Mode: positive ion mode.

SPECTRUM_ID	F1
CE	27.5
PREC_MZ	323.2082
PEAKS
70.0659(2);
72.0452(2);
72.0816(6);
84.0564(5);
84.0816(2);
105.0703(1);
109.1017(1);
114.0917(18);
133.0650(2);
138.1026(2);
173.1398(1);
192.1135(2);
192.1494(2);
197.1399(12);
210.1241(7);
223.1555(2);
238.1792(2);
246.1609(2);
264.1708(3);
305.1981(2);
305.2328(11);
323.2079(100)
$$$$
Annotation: By mass alone: 138.1026 C7H12N3+, 114.0917 C6H12NO+, 109.1017 C8H13+, 105.0703 C8H9+.

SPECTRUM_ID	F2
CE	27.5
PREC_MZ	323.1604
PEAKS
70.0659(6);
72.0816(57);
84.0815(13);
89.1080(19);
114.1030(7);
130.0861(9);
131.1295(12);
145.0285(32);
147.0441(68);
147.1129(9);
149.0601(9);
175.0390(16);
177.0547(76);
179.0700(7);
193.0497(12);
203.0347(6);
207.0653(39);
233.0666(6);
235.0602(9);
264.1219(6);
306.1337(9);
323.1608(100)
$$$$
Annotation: Ion C16H23N2O5+, likely [M+H]+ of C16H22N2O5; structure open. Confidence 0.88.
Structure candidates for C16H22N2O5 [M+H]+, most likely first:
- COc1cc(C=CC(=O)NC(CCCCN)C(=O)O)ccc1O (in silico), p=0.08
- COc1cc(C=CC(=O)C(O)C(=O)NCCCCN)ccc1O (in silico), p=0.04
- something else, p=0.88
Peaks:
- 70.0659: C4H8N+
- 72.0816: C4H10N+
- 84.0815: C5H10N+
- 89.1080: C4H13N2+
- 130.0861: C6H12NO2+
- 145.0285: C9H5O2+
- 147.0441: C9H7O2+
- 147.1129: C6H15N2O2+
- 149.0601: C9H9O2+
- 175.0390: C10H7O3+
- 177.0547: C10H9O3+
- 179.0700: C10H11O3+
- 193.0497: C10H9O4+
- 207.0653: C11H11O4+
- 235.0602: C12H11O5+ (C4H12N2 lost)
- 306.1337: C16H20NO5+ (NH3 lost)
- 323.1608: precursor

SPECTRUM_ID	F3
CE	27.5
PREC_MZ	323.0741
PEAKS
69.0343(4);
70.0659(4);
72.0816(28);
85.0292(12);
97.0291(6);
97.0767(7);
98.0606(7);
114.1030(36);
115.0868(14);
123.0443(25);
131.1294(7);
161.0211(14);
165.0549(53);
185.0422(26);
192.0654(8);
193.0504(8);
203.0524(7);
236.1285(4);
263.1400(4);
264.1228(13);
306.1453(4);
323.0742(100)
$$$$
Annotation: Ion formula probably C13H16NaO8+. Confidence 0.61.
Peaks:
- 69.0343: C4H5O+
- 85.0292: C4H5O2+
- 97.0291: C5H5O2+
- 123.0443: C7H7O2+
- 161.0211: C7H6NaO3+
- 165.0549: C9H9O3+
- 185.0422: C6H10NaO5+
- 193.0504: C10H9O4+
- 203.0524: C6H12NaO6+
- 323.0742: precursor

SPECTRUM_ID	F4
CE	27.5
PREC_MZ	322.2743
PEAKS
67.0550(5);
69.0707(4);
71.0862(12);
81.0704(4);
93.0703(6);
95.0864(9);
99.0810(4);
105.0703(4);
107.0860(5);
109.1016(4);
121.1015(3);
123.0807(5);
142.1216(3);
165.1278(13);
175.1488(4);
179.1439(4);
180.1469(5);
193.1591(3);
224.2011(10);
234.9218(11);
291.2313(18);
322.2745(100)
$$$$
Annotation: Ion C20H36NO2+, likely [M+H]+ of C20H35NO2; structure open. Confidence 0.95.
Structure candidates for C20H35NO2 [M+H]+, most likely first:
- CCCCCc1cc(C)c(CCCCCCCCC(=O)NC)o1 (in silico), p=0.08
- CNCC(=CCCC(=O)O)CCCCCCCCC1C=CCC1, p=0.03
- something else, p=0.89
Peaks:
- 67.0550: C5H7+
- 69.0707: C5H9+
- 71.0862: C5H11+
- 81.0704: C6H9+
- 93.0703: C7H9+
- 95.0864: C7H11+
- 99.0810: C6H11O+
- 105.0703: C8H9+
- 107.0860: C8H11+
- 109.1016: C8H13+
- 121.1015: C9H13+
- 123.0807: C8H11O+
- 165.1278: C11H17O+
- 175.1488: C13H19+
- 179.1439: C12H19O+
- 193.1591: C13H21O+
- 224.2011: C14H26NO+ (C6H10O lost)
- 322.2745: precursor

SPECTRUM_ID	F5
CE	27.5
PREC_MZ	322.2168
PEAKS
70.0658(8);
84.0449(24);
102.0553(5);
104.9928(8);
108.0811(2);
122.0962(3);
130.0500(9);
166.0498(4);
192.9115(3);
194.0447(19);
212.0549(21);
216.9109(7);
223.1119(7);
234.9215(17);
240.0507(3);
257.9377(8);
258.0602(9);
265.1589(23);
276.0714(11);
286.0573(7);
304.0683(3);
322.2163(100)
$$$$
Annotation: By mass alone: 122.0962 C8H12N+, 108.0811 C7H10N+, 102.0553 C4H8NO2+, 84.0449 C4H6NO+, 70.0658 C4H8N+.

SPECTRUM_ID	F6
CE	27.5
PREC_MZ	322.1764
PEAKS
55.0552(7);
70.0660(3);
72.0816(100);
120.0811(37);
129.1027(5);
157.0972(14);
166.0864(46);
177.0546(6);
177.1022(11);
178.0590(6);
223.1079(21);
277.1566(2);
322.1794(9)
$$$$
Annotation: Likely Val-Gly-Phe, CC(C)C(N)C(=O)NCC(=O)NC(Cc1ccccc1)C(=O)O or a close isomer (C16H23N3O4, [M+H]+). Confidence 0.72.
Structure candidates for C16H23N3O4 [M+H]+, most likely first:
- Val-Gly-Phe, CC(C)C(N)C(=O)NCC(=O)NC(Cc1ccccc1)C(=O)O, p=0.72
- something else, p=0.28
Peaks:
- 55.0552: C4H7+
- 72.0816: C4H10N+
- 120.0811: C8H10N+
- 129.1027: C6H13N2O+
- 157.0972: C7H13N2O2+
- 166.0864: C9H12NO2+
- 177.0546: C10H9O3+
- 177.1022: C10H13N2O+
- 223.1079: C11H15N2O3+ (C5H9NO lost)
- 322.1794: precursor

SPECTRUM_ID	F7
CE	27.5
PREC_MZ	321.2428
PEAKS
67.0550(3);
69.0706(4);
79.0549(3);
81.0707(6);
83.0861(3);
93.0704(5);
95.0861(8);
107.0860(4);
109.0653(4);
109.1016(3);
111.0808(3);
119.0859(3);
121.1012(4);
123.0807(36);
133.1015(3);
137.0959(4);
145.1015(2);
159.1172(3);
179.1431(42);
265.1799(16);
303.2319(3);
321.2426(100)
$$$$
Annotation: A weak lead: FA 20:4;O, C20H32O3, [M+H]+. Confidence 0.52.
Peaks:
- 67.0550: C5H7+
- 69.0706: C5H9+
- 79.0549: C6H7+
- 81.0707: C6H9+
- 83.0861: C6H11+
- 93.0704: C7H9+
- 95.0861: C7H11+
- 107.0860: C8H11+
- 109.0653: C7H9O+
- 109.1016: C8H13+
- 111.0808: C7H11O+
- 119.0859: C9H11+
- 121.1012: C9H13+
- 123.0807: C8H11O+
- 133.1015: C10H13+
- 137.0959: C9H13O+
- 145.1015: C11H13+
- 159.1172: C12H15+
- 179.1431: C12H19O+
- 265.1799: C16H25O3+ (C4H8 lost)
- 303.2319: C20H31O2+ (H2O lost)
- 321.2426: precursor

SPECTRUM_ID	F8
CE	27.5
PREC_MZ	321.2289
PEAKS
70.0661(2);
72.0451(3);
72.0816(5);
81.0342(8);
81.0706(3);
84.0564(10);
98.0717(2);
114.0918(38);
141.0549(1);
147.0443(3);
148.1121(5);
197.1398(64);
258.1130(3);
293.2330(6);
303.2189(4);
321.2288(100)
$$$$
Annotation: Ion formula probably C17H29N4O2+. Confidence 0.73.
Peaks:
- 72.0451: C3H6NO+
- 72.0816: C4H10N+
- 81.0342: C5H5O+
- 81.0706: C6H9+
- 84.0564: C3H6N3+
- 114.0918: C6H12NO+
- 147.0443: C9H7O2+
- 148.1121: C10H14N+
- 197.1398: C9H17N4O+
- 303.2189: C17H27N4O+ (H2O lost)
- 321.2288: precursor

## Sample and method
Species named by the depositors: Selaginella moellendorffii
Mass spectrometer: Q Exactive
Study: Reference metabolome of Selaginella moellendorffii, several tissues, redundant spectra removed
